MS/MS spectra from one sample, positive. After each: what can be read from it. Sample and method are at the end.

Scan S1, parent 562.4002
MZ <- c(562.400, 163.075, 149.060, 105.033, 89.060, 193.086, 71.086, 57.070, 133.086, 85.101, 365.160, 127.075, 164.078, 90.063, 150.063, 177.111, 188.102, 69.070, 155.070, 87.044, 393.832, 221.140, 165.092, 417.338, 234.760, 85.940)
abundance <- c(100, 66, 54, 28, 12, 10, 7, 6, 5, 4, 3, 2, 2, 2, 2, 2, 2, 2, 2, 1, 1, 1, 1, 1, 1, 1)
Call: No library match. Tentative formulas, best first: C35H52N3O3+ (score 0.45, explains 87%). Fragments with one fitting formula: 133.086 C6H13O3+, 89.060 C4H9O2+, 85.101 C6H13+, 71.086 C5H11+, 57.070 C4H9+. Commonly read as 89.060 (polyethylene glycol unit), though other structures fit. Elutes at 6.8 min.

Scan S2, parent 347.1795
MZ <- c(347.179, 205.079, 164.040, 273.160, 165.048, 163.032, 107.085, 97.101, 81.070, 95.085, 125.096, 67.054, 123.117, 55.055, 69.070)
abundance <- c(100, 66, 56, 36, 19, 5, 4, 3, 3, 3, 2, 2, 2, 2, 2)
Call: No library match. Tentative formulas, best first: C19H27N2O2S+ (score 0.13, explains 97%). Fragments with one fitting formula: 107.085 C8H11+. Elutes at 5.4 min.

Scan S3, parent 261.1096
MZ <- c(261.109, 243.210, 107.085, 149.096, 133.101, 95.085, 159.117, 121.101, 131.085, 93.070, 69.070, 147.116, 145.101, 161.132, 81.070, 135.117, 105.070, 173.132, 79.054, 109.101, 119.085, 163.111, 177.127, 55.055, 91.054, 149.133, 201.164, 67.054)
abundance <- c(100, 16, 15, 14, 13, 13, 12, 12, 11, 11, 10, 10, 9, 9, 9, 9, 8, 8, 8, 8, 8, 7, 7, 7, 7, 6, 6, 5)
ion <- c("C13H18NaO4+ (precursor)", NA, "C8H11+", "C10H13O+", "C10H13+", "C7H11+", "C12H15+", "C9H13+", "C10H11+", "C7H9+", "C5H9+", "C11H15+", "C11H13+", NA, "C6H9+", "C10H15+", "C8H9+", NA, "C6H7+", "C8H13+", "C9H11+", "C11H15O+ (C2H3NaO3 lost)", "C12H17O+ (CHNaO3 lost)", "C4H7+", "C7H7+", "C11H17+", NA, "C5H7+")
Call: Likely formula C13H18O4 ([M+Na]+, ion C13H18NaO4+). Elutes at 5.4 min.

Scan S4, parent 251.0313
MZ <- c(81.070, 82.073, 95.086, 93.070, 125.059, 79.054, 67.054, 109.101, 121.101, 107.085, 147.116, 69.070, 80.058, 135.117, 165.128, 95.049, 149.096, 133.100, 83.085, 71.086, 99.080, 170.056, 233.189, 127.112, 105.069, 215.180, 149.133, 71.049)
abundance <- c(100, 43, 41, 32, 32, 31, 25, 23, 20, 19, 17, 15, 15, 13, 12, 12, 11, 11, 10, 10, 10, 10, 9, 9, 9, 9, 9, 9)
ion <- c("C6H9+", NA, "C7H11+", "C7H9+", "C7H9O2+", "C6H7+", "C5H7+", NA, NA, "C8H11+", NA, "C5H9+", NA, NA, NA, "C6H7O+", NA, NA, "C6H11+", NA, "C6H11O+", NA, NA, NA, "C8H9+", NA, NA, "C4H7O+")
Call: Likely formula C10H12O5 ([M+K]+, ion C10H12KO5+). Elutes at 5.5 min.

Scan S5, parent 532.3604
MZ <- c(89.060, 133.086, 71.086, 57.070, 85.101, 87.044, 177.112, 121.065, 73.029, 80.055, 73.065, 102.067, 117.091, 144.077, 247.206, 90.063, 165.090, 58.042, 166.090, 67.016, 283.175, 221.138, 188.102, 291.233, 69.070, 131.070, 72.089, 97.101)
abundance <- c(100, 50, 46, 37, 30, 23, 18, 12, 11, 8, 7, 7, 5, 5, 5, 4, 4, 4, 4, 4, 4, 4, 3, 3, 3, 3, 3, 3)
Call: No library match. Tentative formulas, best first: C29H51NNaO6+ (score 0.13, explains 88%). Fragments with one fitting formula: 144.077 C5H10N3O2+, 133.086 C6H13O3+, 121.065 C8H9O+, 117.091 C6H13O2+, 89.060 C4H9O2+, 87.044 C4H7O2+, 85.101 C6H13+, 73.065 C4H9O+, 73.029 C3H5O2+, 71.086 C5H11+, 57.070 C4H9+. Commonly read as 133.086 (polyethylene glycol unit), 89.060 (polyethylene glycol unit), though other structures fit. Elutes at 6.5 min.

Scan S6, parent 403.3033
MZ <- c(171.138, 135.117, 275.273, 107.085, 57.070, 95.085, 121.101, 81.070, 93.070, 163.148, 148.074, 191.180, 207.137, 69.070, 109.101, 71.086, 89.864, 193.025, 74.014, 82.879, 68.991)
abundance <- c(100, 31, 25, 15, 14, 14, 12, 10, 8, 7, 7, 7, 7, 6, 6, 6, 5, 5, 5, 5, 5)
ion <- c("C10H19O2+", "C10H15+", "C20H35+", "C8H11+", "C4H9+", "C7H11+", "C9H13+", "C6H9+", "C7H9+", "C12H19+", NA, "C14H23+", NA, "C5H9+", "C8H13+", "C5H11+", NA, NA, NA, NA, NA)
Call: Likely formula C22H42O6 ([M+H]+, ion C22H43O6+). Elutes at 8.0 min.
Structure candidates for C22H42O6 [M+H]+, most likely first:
- Triethylene glycol bis(2-ethylhexanoate), CCCCC(CC)C(=O)OCCOCCOCCOC(=O)C(CC)CCCC: 24%
- Span 40, CCCCCCCCCCCCCCCC(=O)OCC(O)C1OCC(O)C1O: 8%
- CCCCC(CC)C(=O)OC(C)OCCOC(C)OC(=O)C(CC)CCCC: 4%
- something else: 64%

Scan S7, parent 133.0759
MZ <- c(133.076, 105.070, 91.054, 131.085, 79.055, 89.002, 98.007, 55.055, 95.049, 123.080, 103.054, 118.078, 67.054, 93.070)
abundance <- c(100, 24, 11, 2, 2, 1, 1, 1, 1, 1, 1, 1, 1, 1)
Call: Ion formula C8H9N2+; adduct and structure open. Elutes at 5.3 min.

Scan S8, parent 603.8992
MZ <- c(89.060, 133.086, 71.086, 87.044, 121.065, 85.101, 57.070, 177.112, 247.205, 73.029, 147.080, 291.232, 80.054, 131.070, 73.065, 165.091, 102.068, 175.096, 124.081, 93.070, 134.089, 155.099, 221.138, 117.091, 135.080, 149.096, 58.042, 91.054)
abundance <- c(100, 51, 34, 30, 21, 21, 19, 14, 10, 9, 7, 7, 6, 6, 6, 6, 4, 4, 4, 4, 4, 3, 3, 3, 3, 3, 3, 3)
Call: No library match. No confident formula. Fragments with one fitting formula: 165.091 C10H13O2+, 133.086 C6H13O3+, 131.070 C6H11O3+, 121.065 C8H9O+, 89.060 C4H9O2+, 87.044 C4H7O2+, 85.101 C6H13+, 73.065 C4H9O+, 73.029 C3H5O2+, 71.086 C5H11+, 57.070 C4H9+. Commonly read as 133.086 (polyethylene glycol unit), 89.060 (polyethylene glycol unit), though other structures fit. Elutes at 6.7 min.

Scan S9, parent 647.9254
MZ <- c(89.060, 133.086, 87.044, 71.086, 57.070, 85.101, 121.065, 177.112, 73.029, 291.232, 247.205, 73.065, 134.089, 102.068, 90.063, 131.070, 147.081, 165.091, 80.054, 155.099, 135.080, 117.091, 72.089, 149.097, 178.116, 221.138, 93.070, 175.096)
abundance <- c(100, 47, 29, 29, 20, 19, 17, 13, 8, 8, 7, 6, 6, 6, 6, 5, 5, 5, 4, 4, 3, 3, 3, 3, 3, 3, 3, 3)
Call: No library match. No confident formula. Fragments with one fitting formula: 133.086 C6H13O3+, 121.065 C8H9O+, 89.060 C4H9O2+, 87.044 C4H7O2+, 85.101 C6H13+, 73.065 C4H9O+, 73.029 C3H5O2+, 71.086 C5H11+, 57.070 C4H9+. Commonly read as 133.086 (polyethylene glycol unit), 89.060 (polyethylene glycol unit), though other structures fit. Elutes at 6.7 min.

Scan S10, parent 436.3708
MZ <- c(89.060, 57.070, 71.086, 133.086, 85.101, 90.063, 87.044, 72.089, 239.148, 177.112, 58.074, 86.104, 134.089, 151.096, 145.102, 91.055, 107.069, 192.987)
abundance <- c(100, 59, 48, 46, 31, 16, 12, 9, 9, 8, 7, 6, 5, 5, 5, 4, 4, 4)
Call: Likely formula C24H50O6 ([M+H]+, ion C24H51O6+). The selected precursor is its M+1 isotope peak. Elutes at 7.5 min.

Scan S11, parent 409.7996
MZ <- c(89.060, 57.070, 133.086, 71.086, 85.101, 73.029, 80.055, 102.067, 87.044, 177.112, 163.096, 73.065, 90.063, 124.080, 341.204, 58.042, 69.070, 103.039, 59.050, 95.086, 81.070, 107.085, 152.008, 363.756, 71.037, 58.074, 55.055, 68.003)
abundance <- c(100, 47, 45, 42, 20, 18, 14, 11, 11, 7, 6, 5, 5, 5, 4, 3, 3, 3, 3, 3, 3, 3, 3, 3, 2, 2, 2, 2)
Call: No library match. No confident formula. Fragments with one fitting formula: 163.096 C7H15O4+, 133.086 C6H13O3+, 89.060 C4H9O2+, 87.044 C4H7O2+, 85.101 C6H13+, 73.065 C4H9O+, 73.029 C3H5O2+, 71.086 C5H11+, 57.070 C4H9+. Commonly read as 133.086 (polyethylene glycol unit), 89.060 (polyethylene glycol unit), though other structures fit. Elutes at 7.1 min.

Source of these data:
Source given for the study: environmental samples
Mass spectrometer: Q Exactive
Method: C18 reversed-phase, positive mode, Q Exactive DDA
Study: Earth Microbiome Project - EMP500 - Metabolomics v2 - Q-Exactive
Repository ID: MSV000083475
